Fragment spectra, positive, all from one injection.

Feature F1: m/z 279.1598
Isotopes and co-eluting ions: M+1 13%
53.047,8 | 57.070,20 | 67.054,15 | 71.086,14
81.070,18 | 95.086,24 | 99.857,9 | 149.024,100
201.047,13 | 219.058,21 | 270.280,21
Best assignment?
C16H23O4+; most likely C16H22O4 as [M+H]+. No structure assigned. (p = 0.74). Elutes at 5.9 min. Collision energy 30.
Structure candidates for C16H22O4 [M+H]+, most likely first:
Octyl hydrogen phthalate, CCCCCCCCOC(=O)c1ccccc1C(=O)O: 0.20
Diisobutyl phthalate, CC(C)COC(=O)c1ccccc1C(=O)OCC(C)C: 0.05
MEHP, CCCCC(CC)COC(=O)c1ccccc1C(=O)O: 0.04
Dibutyl phthalate, CCCCOC(=O)c1ccccc1C(=O)OCCCC: 0.04
not listed: 0.67
Peaks:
57.070 C4H9+
67.054 C5H7+
71.086 C5H11+
81.070 C6H9+
95.086 C7H11+
149.024 C8H5O3+

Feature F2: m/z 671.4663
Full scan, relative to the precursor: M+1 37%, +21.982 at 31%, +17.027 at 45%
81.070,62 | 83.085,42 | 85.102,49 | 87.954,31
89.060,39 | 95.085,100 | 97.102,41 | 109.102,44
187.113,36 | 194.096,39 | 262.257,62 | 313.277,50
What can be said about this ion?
C37H68O8P+; most likely C37H67O8P as [M+H]+. No structure assigned. A better scan would help confirm this. (p = 0.92). Elutes at 5.8 min. Collision energy 30.
Peaks:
81.070 C6H9+
83.085 C6H11+
85.102 C6H13+
95.085 C7H11+
97.102 C7H13+
109.102 C8H13+
187.113 C13H15O+

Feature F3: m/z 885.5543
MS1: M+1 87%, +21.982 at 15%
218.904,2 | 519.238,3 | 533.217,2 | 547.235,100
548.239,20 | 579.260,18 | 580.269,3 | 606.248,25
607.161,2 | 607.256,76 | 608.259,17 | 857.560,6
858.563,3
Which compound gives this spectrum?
Tentatively Pheophytin-b, C=Cc1c(C)c2cc3nc(c4c5[nH]c(cc6nc(cc1[nH]2)C(C=O)=C6CC)c(C)c5C(=O)C4C(=O)OC)C(CCC(=O)OCC=C(C)CCCC(C)CCCC(C)CCCC(C)C)C3C or a related isomer (C55H72N4O6, [M+H]+). (p = 0.65). Elutes at 5.9 min. Collision energy 30.
Structure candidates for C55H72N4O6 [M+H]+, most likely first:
Pheophytin-b, C=Cc1c(C)c2cc3nc(c4c5[nH]c(cc6nc(cc1[nH]2)C(C=O)=C6CC)c(C)c5C(=O)C4C(=O)OC)C(CCC(=O)OCC=C(C)CCCC(C)CCCC(C)CCCC(C)C)C3C: 0.65
not listed: 0.35
Peaks:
547.235 C33H31N4O4+
606.248 C35H34N4O6+•
607.256 C35H35N4O6+
857.560 C54H73N4O5+ loss of CO

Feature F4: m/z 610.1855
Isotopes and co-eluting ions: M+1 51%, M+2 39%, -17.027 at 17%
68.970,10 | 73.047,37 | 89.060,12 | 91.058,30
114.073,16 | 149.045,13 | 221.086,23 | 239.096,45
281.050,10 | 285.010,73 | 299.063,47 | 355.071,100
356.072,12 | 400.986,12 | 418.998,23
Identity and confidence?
Small ions: 149.045 C5H9O5+, 89.060 C4H9O2+. No formula scored well. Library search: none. Elutes at 5.8 min. Collision energy 30.

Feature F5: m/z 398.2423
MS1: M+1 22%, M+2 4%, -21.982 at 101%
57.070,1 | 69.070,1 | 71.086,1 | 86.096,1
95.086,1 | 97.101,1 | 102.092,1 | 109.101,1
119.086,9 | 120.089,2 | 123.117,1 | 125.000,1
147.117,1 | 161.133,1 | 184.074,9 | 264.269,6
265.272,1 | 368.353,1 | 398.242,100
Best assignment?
Small ions: 161.133 C12H17+, 147.117 C11H15+, 123.117 C9H15+, 119.086 C9H11+, 109.101 C8H13+, 102.092 C5H12NO+, 97.101 C7H13+, 95.086 C7H11+, 86.096 C5H12N+, 71.086 C5H11+, 69.070 C5H9+, 57.070 C4H9+. No formula scored well. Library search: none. Elutes at 5.9 min. Collision energy 30.

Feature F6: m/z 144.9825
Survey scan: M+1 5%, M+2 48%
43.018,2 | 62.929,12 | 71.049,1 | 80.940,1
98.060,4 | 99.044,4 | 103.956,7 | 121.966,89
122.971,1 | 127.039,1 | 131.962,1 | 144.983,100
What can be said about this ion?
Reads as inorganic or metal-containing ion. (p = 0.80). Elutes at 5.8 min. Collision energy 30.

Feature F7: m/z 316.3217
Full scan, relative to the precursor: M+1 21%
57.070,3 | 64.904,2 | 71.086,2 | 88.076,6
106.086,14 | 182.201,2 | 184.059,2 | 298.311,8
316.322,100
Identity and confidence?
Tentatively 2-[2-hydroxyethyl(pentadecyl)amino]ethanol, CCCCCCCCCCCCCCCN(CCO)CCO or a related isomer (C19H41NO2, [M+H]+). (p = 0.52). Elutes at 5.9 min. Collision energy 30.
Structure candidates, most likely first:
2-[2-hydroxyethyl(pentadecyl)amino]ethanol, CCCCCCCCCCCCCCCN(CCO)CCO as [M+H]+: 0.52
FA 19:0, CCCCCCCCCCCCCCCCCCC(=O)O as [M+NH4]+: 0.04
not listed: 0.44
Peaks:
57.070 C4H9+
71.086 C5H11+
88.076 C4H10NO+
106.086 C4H12NO2+
298.311 C19H40NO+ loss of H2O
316.322 C19H42NO2+ (precursor)

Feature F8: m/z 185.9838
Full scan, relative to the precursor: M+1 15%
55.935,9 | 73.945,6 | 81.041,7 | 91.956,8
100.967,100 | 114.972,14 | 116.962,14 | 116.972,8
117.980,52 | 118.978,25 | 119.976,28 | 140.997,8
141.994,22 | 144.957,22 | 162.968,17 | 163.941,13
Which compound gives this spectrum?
Reads as inorganic or metal-containing ion. (p = 0.80). Elutes at 5.8 min. Collision energy 30.

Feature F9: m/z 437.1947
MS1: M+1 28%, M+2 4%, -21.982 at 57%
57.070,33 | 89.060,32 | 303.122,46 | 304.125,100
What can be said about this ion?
Ion formula C24H30NaO6+; adduct and structure open. A better scan would help confirm this. (p = 0.91). Elutes at 5.8 min. Collision energy 30.
Structure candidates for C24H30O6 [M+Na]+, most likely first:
Dimethyldibenzylidene sorbitol, Cc1ccc(C2OC3COC(c4ccc(C)c(C)c4)OC3C(C(O)CO)O2)cc1C: 0.34
CCc1ccc(C2OC3COC(c4ccc(CC)cc4)OC3C(C(O)CO)O2)cc1: 0.07
not listed: 0.59
Peaks:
57.070 C4H9+
303.122 C15H20NaO5+

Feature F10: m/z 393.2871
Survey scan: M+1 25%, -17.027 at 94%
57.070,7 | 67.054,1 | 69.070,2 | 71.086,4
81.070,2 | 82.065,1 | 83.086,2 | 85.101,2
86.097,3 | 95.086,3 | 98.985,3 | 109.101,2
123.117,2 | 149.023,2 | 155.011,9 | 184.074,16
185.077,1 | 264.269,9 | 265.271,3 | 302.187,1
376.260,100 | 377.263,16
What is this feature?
Tentatively CC(C)(C)C(=O)Nc1cc(NC(=O)C(C)(C)C)cc(NC(=O)C(C)(C)C)c1 (C21H33N3O3, [M+NH4]+). Another ion of the same compound would help confirm this. (p = 0.68). Elutes at 5.9 min. Collision energy 30.
Peaks:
57.070 C4H9+
264.269 C18H34N+
376.260 C21H34N3O3+ loss of NH3

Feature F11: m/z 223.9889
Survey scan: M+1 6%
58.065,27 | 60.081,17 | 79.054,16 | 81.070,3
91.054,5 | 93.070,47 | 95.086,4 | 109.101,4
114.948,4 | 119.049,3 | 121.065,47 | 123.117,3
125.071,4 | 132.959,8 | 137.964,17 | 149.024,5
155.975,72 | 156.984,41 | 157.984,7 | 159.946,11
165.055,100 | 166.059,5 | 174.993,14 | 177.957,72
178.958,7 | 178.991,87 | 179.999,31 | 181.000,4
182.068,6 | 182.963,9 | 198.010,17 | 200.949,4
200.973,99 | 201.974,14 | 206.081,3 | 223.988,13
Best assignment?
Losses from the precursor: CO2 to 179.999. No formula scored well. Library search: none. Elutes at 5.9 min. Collision energy 30.

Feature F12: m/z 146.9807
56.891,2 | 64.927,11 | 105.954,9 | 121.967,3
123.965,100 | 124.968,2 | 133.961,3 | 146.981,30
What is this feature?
Probably not a sample metabolite as such: magnesium adduct ion, MgC2H4N2O2Cl+. (p = 0.69). Elutes at 5.8 min. Collision energy 30.

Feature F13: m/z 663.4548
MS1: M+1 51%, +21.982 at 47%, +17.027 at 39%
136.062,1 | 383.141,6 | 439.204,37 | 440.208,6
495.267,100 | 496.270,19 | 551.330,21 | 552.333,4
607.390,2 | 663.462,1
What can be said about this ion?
[M+H]+ of C42H63O4P, probably Tris(2,4-di-tert-butylphenyl)phosphate, CC(C)(C)c1ccc(OP(=O)(Oc2ccc(C(C)(C)C)cc2C(C)(C)C)Oc2ccc(C(C)(C)C)cc2C(C)(C)C)c(C(C)(C)C)c1. (p = 0.83). Elutes at 5.9 min. Collision energy 30.
Structure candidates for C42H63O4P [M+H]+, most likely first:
Tris(2,4-di-tert-butylphenyl)phosphate, CC(C)(C)c1ccc(OP(=O)(Oc2ccc(C(C)(C)C)cc2C(C)(C)C)Oc2ccc(C(C)(C)C)cc2C(C)(C)C)c(C(C)(C)C)c1: 0.83
not listed: 0.17
Peaks:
383.141 C22H24O4P+
439.204 C26H32O4P+
495.267 C30H40O4P+
551.330 C34H48O4P+
663.462 C42H64O4P+ (precursor)

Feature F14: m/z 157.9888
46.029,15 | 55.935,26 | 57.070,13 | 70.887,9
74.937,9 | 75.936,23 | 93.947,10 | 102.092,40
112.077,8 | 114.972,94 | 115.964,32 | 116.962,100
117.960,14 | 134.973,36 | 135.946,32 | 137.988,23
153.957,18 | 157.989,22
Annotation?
Reads as inorganic or metal-containing ion. (p = 0.80). Elutes at 5.9 min. Collision energy 30.

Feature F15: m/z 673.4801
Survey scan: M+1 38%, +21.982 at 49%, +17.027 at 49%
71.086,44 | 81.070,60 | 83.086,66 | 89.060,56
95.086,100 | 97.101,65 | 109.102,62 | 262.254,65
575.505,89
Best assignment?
C37H70O8P+; most likely C37H69O8P as [M+H]+. No structure assigned. Likely class: Glycerophospholipids. A better scan would help confirm this. (p = 0.91). Elutes at 5.9 min. Collision energy 30.
Peaks:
71.086 C5H11+
81.070 C6H9+
83.086 C6H11+
95.086 C7H11+
97.101 C7H13+
109.102 C8H13+
575.505 C37H67O4+ loss of H3PO4

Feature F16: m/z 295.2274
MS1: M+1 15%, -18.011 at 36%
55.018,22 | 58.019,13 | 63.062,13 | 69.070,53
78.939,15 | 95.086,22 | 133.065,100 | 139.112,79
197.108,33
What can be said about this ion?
Best ion formula, uncertain: C18H31O3+. (p = 0.76). Elutes at 5.9 min. Collision energy 30.
Structure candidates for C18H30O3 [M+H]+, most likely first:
non-2-enoyl non-2-enoate, CCCCCCC=CC(=O)OC(=O)C=CCCCCCC: 0.15
not listed: 0.85
Peaks:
55.018 C3H3O+
69.070 C5H9+
95.086 C7H11+
133.065 C9H9O+
139.112 C9H15O+

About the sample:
Acquired on: Thermo Orbitrap Exploris 120
Sample: method: positive ion mode; material: sterilized milk culture; group: thermophile; strain: isolate GR1; treatment: thermophilic isolate inoculated, 55 C for 48 hours; chromatography: Reversed phase; ACQUITY UPLC HSS T3 (150 x 2.1mm,1.8um)
Title: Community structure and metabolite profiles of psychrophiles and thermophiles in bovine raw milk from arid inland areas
